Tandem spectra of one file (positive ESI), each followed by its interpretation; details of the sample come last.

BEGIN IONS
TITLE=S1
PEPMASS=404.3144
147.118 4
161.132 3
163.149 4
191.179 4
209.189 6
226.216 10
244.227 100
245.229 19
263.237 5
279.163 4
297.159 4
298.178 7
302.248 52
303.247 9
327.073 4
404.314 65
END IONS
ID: Ion formula probably C23H43NNaO3+. This ion alone may not settle the call. Confidence 0.86. Observed at 4.3 min.
Fragment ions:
- 404.314 = C23H43NNaO3+ precursor
- 302.248 = C20H32NO+ (loss of C3H11NaO2)
- 263.237 = C18H31O+ (loss of C5H12NNaO2)
- 244.227 = C14H30NO2+ (loss of C9H13NaO)
- 226.216 = C14H28NO+ (loss of C9H15NaO2)
- 209.189 = C14H25O+ (loss of C9H18NNaO2)
- 191.179 = C14H23+
- 147.118 = C11H15+

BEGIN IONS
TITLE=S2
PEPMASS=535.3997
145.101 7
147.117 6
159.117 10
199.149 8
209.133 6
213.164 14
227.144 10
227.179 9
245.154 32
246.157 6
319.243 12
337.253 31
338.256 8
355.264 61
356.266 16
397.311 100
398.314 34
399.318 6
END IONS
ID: Composition C32H55O6+; not identified further. This ion alone may not settle the call. Much of the strong signal is not assigned to this ion. Observed at 4.3 min.

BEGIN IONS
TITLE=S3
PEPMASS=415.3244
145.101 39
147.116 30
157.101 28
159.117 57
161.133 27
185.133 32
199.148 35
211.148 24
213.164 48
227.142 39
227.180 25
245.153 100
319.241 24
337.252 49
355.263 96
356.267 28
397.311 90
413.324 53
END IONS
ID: Fragments with one fitting formula: 157.101 C12H13+, 147.116 C11H15+, 145.101 C11H13+. Formula: undetermined. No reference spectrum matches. Observed at 4.3 min.

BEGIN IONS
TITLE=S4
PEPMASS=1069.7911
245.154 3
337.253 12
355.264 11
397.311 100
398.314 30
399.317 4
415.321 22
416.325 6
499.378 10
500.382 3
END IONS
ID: Likely formula C32H54O6 ([2M+H]+, ion C64H109O12+). This ion alone may not settle the call. Confidence 0.76. Observed at 4.4 min.
Fragment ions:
- 499.378 = C32H51O4+
- 415.321 = C27H43O3+
- 397.311 = C27H41O2+
- 355.264 = C24H35O2+
- 337.253 = C24H33O+

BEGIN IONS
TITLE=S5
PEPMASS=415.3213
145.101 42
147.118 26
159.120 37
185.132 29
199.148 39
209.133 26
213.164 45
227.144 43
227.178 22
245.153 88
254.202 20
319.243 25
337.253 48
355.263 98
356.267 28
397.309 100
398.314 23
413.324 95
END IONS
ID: Tentatively CC(C)OC(=O)CCC(C)C1CCC2C3C(O)CC4CC(O)CCC4(C)C3CC(O)C12C or a related isomer (C27H46O5, [M+H-2H2O]+). Likely class: Steroids and steroid derivatives. Confidence 0.51. Observed at 4.4 min.
Possible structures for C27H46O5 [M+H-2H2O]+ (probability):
- CC(C)OC(=O)CCC(C)C1CCC2C3C(O)CC4CC(O)CCC4(C)C3CC(O)C12C 0.39
- CCCOC(=O)CCC(C)C1CCC2C3C(O)CC4CC(O)CCC4(C)C3CC(O)C12C 0.12
- CC(C)OC1CCC2(C)C(C1)CC(O)C1C2CC(O)C2(C)C(C(C)CCC(=O)O)CCC12 0.06
- something else 0.43
Fragment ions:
- 397.309 = C27H41O2+ (loss of H2O)
- 355.263 = C24H35O2+ (loss of C3H8O)
- 337.253 = C24H33O+ (loss of C3H10O2)
- 254.202 = C19H26+•
- 245.153 = C16H21O2+ (loss of C11H22O)
- 227.178 = C17H23+ (loss of C10H20O3)
- 227.144 = C16H19O+ (loss of C11H24O2)
- 213.164 = C16H21+
- 209.133 = C16H17+
- 199.148 = C15H19+
- 185.132 = C14H17+
- 147.118 = C11H15+
- 145.101 = C11H13+

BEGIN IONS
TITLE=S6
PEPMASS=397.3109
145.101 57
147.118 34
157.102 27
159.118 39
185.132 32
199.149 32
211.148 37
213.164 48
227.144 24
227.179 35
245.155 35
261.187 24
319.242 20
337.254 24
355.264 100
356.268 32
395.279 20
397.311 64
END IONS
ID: Ion formula probably C27H41O2+. Confidence 0.50. Observed at 4.4 min.
Fragment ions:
- 397.311 = C27H41O2+ precursor
- 355.264 = C24H35O2+ (loss of C3H6)
- 319.242 = C24H31+ (loss of C3H10O2)
- 227.179 = C17H23+ (loss of C10H18O2)
- 213.164 = C16H21+ (loss of C11H20O2)
- 211.148 = C16H19+ (loss of C11H22O2)
- 185.132 = C14H17+
- 145.101 = C11H13+

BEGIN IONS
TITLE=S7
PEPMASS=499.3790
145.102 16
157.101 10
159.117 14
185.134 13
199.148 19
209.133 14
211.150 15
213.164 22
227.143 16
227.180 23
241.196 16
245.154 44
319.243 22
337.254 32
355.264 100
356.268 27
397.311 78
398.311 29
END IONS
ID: Ion formula probably C32H51O4+. This ion alone may not settle the call. Observed at 4.4 min.

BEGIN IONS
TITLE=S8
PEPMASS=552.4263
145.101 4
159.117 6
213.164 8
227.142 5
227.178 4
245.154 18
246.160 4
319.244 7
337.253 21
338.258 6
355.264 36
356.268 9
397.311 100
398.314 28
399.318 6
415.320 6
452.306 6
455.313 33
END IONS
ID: Ion formula probably C32H58NO6+. This ion alone may not settle the call. Much of the strong signal is not assigned to this ion. Observed at 4.5 min.

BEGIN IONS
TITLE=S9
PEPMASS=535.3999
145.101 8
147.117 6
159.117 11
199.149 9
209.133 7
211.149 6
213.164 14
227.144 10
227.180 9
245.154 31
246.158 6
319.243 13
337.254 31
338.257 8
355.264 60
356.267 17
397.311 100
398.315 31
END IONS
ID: Ion formula probably C32H55O6+. A better scan would help confirm this. Much of the strong signal is not assigned to this ion. Observed at 4.5 min.

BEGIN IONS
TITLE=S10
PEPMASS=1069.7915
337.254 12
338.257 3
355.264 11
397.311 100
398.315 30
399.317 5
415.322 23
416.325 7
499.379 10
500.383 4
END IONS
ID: Ion formula probably C64H109O12+. This ion alone may not settle the call. Confidence 0.53. Observed at 4.5 min.
Fragment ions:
- 499.379 = C32H51O4+
- 415.322 = C27H43O3+
- 397.311 = C27H41O2+
- 355.264 = C24H35O2+
- 337.254 = C24H33O+

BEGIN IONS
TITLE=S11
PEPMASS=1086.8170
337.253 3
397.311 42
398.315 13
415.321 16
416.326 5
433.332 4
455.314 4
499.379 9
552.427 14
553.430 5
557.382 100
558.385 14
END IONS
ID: Ion formula probably C64H112NO12+. This ion alone may not settle the call. Much of the strong signal is not assigned to this ion. Observed at 4.5 min.

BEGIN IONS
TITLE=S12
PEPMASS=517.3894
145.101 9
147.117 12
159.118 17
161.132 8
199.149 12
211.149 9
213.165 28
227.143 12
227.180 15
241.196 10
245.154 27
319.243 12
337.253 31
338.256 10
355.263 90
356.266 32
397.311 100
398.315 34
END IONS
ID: Composition C32H53O5+; not identified further. Observed at 4.5 min.

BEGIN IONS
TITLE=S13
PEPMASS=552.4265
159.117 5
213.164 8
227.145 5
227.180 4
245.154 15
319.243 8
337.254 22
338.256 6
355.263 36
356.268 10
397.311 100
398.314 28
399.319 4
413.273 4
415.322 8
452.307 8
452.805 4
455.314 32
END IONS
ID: Ion formula probably C32H58NO6+. This ion alone may not settle the call. Much of the strong signal is not assigned to this ion. Observed at 4.5 min.

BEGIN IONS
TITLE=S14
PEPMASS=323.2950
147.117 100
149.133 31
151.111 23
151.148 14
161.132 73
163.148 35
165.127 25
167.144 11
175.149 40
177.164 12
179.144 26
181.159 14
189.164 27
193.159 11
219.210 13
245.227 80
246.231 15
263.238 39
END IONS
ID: A weak lead: FA 18:2 ester of isopropanol, C21H38O2, [M+H]+. Confidence 0.63. Observed at 4.5 min.
Fragment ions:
- 219.210 = C16H27+ (loss of C5H12O2)
- 193.159 = C13H21O+ (loss of C8H18O)
- 181.159 = C12H21O+ (loss of C9H18O)
- 177.164 = C13H21+ (loss of C8H18O2)
- 167.144 = C11H19O+ (loss of C10H20O)
- 165.127 = C11H17O+ (loss of C10H22O)
- 163.148 = C12H19+ (loss of C9H20O2)
- 161.132 = C12H17+ (loss of C9H22O2)
- 151.148 = C11H19+ (loss of C10H20O2)
- 151.111 = C10H15O+ (loss of C11H24O)
- 149.133 = C11H17+ (loss of C10H22O2)
- 147.117 = C11H15+ (loss of C10H24O2)

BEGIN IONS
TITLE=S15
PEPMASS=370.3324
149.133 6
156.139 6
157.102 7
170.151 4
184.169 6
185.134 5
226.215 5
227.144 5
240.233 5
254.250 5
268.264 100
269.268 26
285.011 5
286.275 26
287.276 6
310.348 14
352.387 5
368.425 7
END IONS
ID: Ion formula probably C22H44NO3+. A better scan would help confirm this. Observed at 4.6 min.

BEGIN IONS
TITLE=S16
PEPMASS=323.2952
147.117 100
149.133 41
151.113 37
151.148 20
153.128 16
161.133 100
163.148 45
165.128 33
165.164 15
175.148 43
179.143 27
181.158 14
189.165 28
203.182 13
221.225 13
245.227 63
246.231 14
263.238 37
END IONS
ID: A weak lead: FA 18:2 ester of isopropanol, C21H38O2, [M+H]+. Confidence 0.63. Observed at 4.6 min.
Fragment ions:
- 245.227 = C18H29+ (loss of C3H10O2)
- 221.225 = C16H29+ (loss of C5H10O2)
- 181.158 = C12H21O+ (loss of C9H18O)
- 179.143 = C12H19O+ (loss of C9H20O)
- 175.148 = C13H19+ (loss of C8H20O2)
- 165.164 = C12H21+ (loss of C9H18O2)
- 165.128 = C11H17O+ (loss of C10H22O)
- 163.148 = C12H19+ (loss of C9H20O2)
- 151.148 = C11H19+ (loss of C10H20O2)
- 149.133 = C11H17+ (loss of C10H22O2)
- 147.117 = C11H15+ (loss of C10H24O2)

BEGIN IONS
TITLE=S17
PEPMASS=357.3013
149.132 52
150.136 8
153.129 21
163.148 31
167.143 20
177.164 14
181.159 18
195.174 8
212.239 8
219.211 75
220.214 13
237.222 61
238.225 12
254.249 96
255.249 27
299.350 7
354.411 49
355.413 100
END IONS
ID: Composition C21H41O4+; not identified further. Much of the strong signal is not assigned to this ion. Observed at 4.6 min.

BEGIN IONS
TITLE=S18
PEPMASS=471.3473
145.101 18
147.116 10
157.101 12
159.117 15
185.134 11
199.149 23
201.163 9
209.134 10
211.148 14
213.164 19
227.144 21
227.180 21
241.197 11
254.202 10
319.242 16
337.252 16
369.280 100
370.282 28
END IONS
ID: Likely formula C30H50O6 ([M+H-2H2O]+, ion C30H47O4+). Observed at 4.6 min.

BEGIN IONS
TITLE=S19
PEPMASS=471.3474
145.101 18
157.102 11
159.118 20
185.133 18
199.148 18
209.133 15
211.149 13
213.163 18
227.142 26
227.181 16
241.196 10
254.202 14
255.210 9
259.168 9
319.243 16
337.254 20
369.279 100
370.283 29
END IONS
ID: Likely formula C30H50O6 ([M+H-2H2O]+, ion C30H47O4+). Likely class: Steroids and steroid derivatives. Confidence 0.80. Observed at 4.6 min.
Fragment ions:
- 369.279 = C25H37O2+ (loss of C5H10O2)
- 259.168 = C17H23O2+
- 255.210 = C19H27+
- 254.202 = C19H26+•
- 227.142 = C16H19O+
- 213.163 = C16H21+
- 209.133 = C16H17+
- 199.148 = C15H19+
- 185.133 = C14H17+
- 145.101 = C11H13+

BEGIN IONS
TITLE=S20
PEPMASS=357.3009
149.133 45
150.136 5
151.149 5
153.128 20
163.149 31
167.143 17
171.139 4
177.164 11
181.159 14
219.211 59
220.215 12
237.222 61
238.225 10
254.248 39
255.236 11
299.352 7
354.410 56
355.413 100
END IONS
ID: Composition C21H41O4+; not identified further. Much of the strong signal is not assigned to this ion. Observed at 4.7 min.

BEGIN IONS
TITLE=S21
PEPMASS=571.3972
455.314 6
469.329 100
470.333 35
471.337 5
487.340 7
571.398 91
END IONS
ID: Likely formula C33H56O6 ([M+Na]+, ion C33H56NaO6+). Likely class: Steroids and steroid derivatives. A better scan would help confirm this. Confidence 0.91. Observed at 4.7 min.
Fragment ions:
- 571.398 = C33H56NaO6+ precursor
- 455.314 = C27H44NaO4+ (loss of C6H12O2)

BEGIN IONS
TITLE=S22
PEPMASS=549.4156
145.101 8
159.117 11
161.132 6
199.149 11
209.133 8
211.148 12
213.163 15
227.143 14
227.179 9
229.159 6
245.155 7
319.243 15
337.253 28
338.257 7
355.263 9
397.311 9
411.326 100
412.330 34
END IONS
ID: Likely formula C33H56O6 ([M+H]+, ion C33H57O6+). Much of the strong signal is not assigned to this ion. Observed at 4.8 min.

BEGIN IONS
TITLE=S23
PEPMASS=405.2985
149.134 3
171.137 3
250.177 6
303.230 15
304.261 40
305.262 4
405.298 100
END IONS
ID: Ion formula probably C25H41O4+. Possibly formed in the source. Confidence 0.53. Observed at 4.8 min.
Fragment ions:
- 405.298 = C25H41O4+ precursor
- 171.137 = C10H19O2+

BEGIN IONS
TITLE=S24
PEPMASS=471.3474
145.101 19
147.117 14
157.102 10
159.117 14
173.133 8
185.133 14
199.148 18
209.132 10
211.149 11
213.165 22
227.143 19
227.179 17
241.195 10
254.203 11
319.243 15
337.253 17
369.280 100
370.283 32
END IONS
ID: Likely formula C30H50O6 ([M+H-2H2O]+, ion C30H47O4+). Likely class: Steroids and steroid derivatives. Confidence 0.80. Observed at 4.8 min.
Fragment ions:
- 369.280 = C25H37O2+ (loss of C5H10O2)
- 337.253 = C24H33O+ (loss of C6H14O3)
- 254.203 = C19H26+•
- 241.195 = C18H25+
- 227.179 = C17H23+
- 227.143 = C16H19O+
- 209.132 = C16H17+
- 199.148 = C15H19+
- 185.133 = C14H17+
- 173.133 = C13H17+
- 159.117 = C12H15+
- 157.102 = C12H13+
- 147.117 = C11H15+
- 145.101 = C11H13+

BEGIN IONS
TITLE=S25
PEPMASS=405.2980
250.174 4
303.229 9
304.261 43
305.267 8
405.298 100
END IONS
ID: Ion formula probably C25H41O4+. Possibly formed in the source. Confidence 0.55. Observed at 4.8 min.

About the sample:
MS platform: maXis
Study design: Synthetic mixtures of acyl esters were made by esterification with fatty acids of different chain lengths and analysed by LC-MS/MS to create reference MS/MS spectra. These spectra support reverse metabolomics searches of public data. No biological comparison is designed.
This injection: method: LC-MS/MS, maXis Q-ToF, positive mode; run type: standard; material: synthetic acyl ester mixture with fatty acid C5:0
Data set: Synthetic mixtures of acyl esters
Accession: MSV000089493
